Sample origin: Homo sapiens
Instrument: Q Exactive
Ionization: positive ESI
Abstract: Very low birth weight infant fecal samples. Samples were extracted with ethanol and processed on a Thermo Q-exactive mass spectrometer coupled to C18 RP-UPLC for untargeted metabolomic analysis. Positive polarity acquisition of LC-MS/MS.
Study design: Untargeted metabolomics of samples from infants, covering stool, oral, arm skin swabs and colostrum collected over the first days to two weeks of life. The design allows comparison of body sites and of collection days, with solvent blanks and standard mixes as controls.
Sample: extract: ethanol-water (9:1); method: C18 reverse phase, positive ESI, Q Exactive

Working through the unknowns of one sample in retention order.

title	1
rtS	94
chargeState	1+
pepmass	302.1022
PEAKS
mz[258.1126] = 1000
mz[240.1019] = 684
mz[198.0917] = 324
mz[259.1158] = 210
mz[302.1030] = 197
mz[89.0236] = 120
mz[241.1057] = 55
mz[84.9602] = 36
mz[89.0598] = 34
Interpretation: Precursor loses CO2 to 258.1126. Tentative formulas, best first: C16H16NO5+ (score 0.84, explains 68%). If right, neutral C16H15NO5, [M+H]+. Assuming C16H16NO5+: main product ions: 258.1126 C15H16NO3+, 240.1019 C15H14NO2+, 198.0917 C13H12NO+, 89.0236 C3H5O3+.

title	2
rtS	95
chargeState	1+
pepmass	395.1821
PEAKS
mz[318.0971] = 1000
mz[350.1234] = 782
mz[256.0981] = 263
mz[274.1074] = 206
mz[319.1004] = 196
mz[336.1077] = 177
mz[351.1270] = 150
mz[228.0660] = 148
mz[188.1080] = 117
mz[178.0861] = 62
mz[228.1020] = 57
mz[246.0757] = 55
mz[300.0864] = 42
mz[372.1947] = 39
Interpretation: Precursor loses C2H7N to 350.1234, C3H9N to 336.1077.

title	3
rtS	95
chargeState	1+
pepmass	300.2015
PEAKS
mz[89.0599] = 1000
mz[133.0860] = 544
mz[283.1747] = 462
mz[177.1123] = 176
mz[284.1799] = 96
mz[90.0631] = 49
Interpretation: [M+NH4]+ of C12H26O7, probably Hexaethylene glycol, OCCOCCOCCOCCOCCOCCO. Confidence 0.79.
Peaks: 89.0599 C4H9O2+; 133.0860 C6H13O3+; 283.1747 C12H27O7+ (loss of NH3)
Possible structures for C12H26O7 [M+NH4]+ (probability): Hexaethylene glycol, OCCOCCOCCOCCOCCOCCO: 0.79; other: 0.21

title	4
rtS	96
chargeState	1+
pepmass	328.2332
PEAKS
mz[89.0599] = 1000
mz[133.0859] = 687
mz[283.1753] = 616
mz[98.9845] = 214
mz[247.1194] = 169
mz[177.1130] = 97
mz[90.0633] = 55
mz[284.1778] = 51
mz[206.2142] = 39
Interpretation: [M+NH4]+ of C14H30O7; best candidate, uncertain: CCOCCOCCOCCOCCOCCOCCO. Likely class: Organooxygen compounds. Confidence 0.61.
Peaks: 89.0599 C4H9O2+; 133.0859 C6H13O3+; 177.1130 C8H17O4+; 283.1753 C12H27O7+ (loss of C2H7N)
Possible structures for C14H30O7 [M+NH4]+ (probability): CCOCCOCCOCCOCCOCCOCCO: 0.61; other: 0.39

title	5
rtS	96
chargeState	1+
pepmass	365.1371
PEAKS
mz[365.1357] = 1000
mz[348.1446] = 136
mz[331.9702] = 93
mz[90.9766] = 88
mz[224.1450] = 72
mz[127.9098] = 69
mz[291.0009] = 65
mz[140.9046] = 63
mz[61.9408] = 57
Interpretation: The ion is C20H22NaO5+. Another ion of the same compound would help confirm this.

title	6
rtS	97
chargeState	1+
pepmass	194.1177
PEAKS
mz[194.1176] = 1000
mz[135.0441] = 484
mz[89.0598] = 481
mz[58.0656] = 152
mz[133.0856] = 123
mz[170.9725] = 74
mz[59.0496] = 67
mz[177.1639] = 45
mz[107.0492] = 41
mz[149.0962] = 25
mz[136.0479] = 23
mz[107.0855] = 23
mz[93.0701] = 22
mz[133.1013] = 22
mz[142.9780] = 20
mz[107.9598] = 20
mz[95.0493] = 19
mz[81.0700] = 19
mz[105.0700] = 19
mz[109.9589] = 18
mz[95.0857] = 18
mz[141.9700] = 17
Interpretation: Best ion formula, uncertain: C11H16NO2+. Confidence 0.66.
Peaks: 58.0656 C3H8N+; 59.0496 C3H7O+; 93.0701 C7H9+; 107.0492 C7H7O+ (loss of C4H9NO); 107.0855 C8H11+ (loss of C3H5NO2); 133.1013 C10H13+ (loss of CH3NO2); 135.0441 C8H7O2+ (loss of C3H9N); 149.0962 C10H13O+ (loss of CH3NO); 194.1176 precursor
Possible structures for C11H16NO2 [M]+ (probability): (3-carboxyphenyl)methyl-trimethylazanium, C[N+](C)(C)Cc1cccc(C(=O)O)c1: 0.47; (4-carboxyphenyl)methyl-trimethylazanium, C[N+](C)(C)Cc1ccc(C(=O)O)cc1: 0.05; other: 0.48

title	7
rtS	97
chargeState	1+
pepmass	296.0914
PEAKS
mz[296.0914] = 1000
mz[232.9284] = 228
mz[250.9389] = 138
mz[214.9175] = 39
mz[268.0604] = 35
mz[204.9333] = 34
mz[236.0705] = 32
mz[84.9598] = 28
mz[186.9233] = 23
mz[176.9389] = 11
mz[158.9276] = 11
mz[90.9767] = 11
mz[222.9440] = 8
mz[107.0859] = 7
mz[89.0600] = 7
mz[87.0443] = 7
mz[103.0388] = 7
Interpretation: Likely inorganic or metal-containing ion. Confidence 0.80.

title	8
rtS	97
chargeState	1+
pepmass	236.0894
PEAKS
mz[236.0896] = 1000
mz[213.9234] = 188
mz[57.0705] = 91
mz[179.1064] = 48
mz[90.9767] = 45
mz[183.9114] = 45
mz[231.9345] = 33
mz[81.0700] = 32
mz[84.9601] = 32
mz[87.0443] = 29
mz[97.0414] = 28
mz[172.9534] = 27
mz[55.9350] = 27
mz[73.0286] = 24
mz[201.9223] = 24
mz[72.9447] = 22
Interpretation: The ion is C10H15NNaO4+. Another ion of the same compound would help confirm this.

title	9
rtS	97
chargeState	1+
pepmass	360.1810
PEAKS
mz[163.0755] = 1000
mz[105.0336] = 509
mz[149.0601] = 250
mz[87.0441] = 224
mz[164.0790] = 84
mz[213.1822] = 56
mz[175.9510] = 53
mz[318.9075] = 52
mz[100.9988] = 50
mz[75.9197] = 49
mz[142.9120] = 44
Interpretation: [M+NH4]+ of C20H22O5; best candidate, uncertain: Di(propylene glycol) dibenzoate, CC(COCC(C)OC(=O)c1ccccc1)OC(=O)c1ccccc1. Likely class: Benzene and substituted derivatives. Confidence 0.60.
Peaks: 87.0441 C4H7O2+; 105.0336 C7H5O+; 149.0601 C9H9O2+; 163.0755 C10H11O2+
Possible structures for C20H22O5 [M+NH4]+ (probability): Di(propylene glycol) dibenzoate, CC(COCC(C)OC(=O)c1ccccc1)OC(=O)c1ccccc1: 0.60; 2-(2-benzoyloxypropoxy)propyl benzoate, CC(COC(=O)c1ccccc1)OCC(C)OC(=O)c1ccccc1: 0.14; 2-(1-benzoyloxypropan-2-yloxy)propyl benzoate, CC(COC(=O)c1ccccc1)OC(C)COC(=O)c1ccccc1: 0.06; 3-(3-benzoyloxypropoxy)propyl benzoate, O=C(OCCCOCCCOC(=O)c1ccccc1)c1ccccc1: 0.04; other: 0.16

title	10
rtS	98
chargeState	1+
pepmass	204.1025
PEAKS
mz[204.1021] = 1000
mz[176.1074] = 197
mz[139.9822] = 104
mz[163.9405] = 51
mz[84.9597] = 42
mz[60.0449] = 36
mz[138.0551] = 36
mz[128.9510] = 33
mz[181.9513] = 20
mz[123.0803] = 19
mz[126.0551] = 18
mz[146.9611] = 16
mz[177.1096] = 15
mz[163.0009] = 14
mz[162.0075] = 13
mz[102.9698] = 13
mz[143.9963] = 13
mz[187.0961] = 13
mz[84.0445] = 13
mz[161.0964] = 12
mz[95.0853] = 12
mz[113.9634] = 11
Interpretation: Best ion formula, uncertain: C12H14NO2+. The call may need more than this one scan. Confidence 0.82.
Peaks: 60.0449 C2H6NO+; 84.0445 C4H6NO+; 95.0853 C7H11+; 123.0803 C8H11O+ (loss of C4H3NO); 126.0551 C6H8NO2+ (loss of C6H6); 138.0551 C7H8NO2+ (loss of C5H6); 161.0964 C11H13O+ (loss of HNCO); 176.1074 C11H14NO+ (loss of CO); 204.1021 precursor

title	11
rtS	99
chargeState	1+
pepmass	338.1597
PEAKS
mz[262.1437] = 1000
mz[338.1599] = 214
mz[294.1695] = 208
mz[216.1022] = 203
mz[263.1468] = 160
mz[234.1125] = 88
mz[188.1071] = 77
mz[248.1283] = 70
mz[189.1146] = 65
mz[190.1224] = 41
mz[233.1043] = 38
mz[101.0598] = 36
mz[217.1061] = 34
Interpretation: Best ion formula, uncertain: C17H24NO6+. Confidence 0.85.
Peaks: 188.1071 C12H14NO+; 190.1224 C12H16NO+; 216.1022 C13H14NO2+; 234.1125 C13H16NO3+; 248.1283 C14H18NO3+ (loss of C3H6O3); 262.1437 C15H20NO3+ (loss of C2H4O3); 294.1695 C16H24NO4+ (loss of CO2); 338.1599 precursor

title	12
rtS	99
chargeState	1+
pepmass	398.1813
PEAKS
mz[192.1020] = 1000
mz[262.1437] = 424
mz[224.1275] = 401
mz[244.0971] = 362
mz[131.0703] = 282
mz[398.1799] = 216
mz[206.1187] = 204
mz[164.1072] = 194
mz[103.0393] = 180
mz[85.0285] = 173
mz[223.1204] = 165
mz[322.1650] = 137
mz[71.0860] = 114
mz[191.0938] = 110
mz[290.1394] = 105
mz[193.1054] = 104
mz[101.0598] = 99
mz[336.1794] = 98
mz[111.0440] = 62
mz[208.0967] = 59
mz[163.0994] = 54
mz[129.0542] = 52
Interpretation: By mass alone: 103.0393 C4H7O3+, 85.0285 C4H5O2+, 71.0860 C5H11+.

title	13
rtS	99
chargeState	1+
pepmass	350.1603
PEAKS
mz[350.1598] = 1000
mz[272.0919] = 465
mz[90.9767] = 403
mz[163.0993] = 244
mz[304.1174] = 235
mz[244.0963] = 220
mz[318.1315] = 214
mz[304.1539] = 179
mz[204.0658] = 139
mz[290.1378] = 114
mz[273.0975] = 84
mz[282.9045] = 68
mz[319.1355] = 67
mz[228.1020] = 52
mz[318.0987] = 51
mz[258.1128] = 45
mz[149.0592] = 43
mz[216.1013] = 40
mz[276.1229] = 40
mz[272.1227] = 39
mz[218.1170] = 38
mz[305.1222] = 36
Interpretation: Ion C18H24NO6+, likely [M+H]+ of C18H23NO6; structure open. Confidence 0.83.
Peaks: 149.0592 C9H9O2+; 163.0993 C10H13NO+•; 204.0658 C11H10NO3+; 216.1013 C13H14NO2+; 218.1170 C13H16NO2+; 228.1020 C14H14NO2+; 244.0963 C14H14NO3+; 258.1128 C15H16NO3+ (loss of C3H8O3); 272.0919 C15H14NO4+ (loss of C3H10O2); 276.1229 C15H18NO4+ (loss of C3H6O2); 290.1378 C16H20NO4+ (loss of C2H4O2); 304.1174 C16H18NO5+ (loss of C2H6O); 304.1539 C17H22NO4+ (loss of CH2O2); 350.1598 precursor
Possible structures for C18H23NO6 [M+H]+ (probability): CCOC(=O)C1(C#N)C(c2ccccc2)C(OC)(OC)C1(OC)OC: 0.29; other: 0.71

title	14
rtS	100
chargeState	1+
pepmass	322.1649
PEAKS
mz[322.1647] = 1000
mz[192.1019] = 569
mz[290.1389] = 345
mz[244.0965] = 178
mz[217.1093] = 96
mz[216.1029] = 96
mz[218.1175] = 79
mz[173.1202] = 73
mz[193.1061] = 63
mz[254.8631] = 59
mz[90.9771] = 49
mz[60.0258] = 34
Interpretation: Best ion formula, uncertain: C17H24NO5+. Confidence 0.68.
Peaks: 173.1202 C12H15N+•; 192.1019 C11H14NO2+; 216.1029 C13H14NO2+; 217.1093 C13H15NO2+•; 218.1175 C13H16NO2+; 244.0965 C14H14NO3+ (loss of C3H10O2); 290.1389 C16H20NO4+ (loss of CH4O); 322.1647 precursor

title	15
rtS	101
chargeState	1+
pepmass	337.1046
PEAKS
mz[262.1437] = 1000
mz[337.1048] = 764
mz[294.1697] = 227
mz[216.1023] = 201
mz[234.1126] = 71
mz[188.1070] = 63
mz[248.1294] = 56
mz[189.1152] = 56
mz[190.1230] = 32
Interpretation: The ion is C18H18NaO5+. Another ion of the same compound would help confirm this. Some main peaks are unassigned, so the spectrum may be mixed.
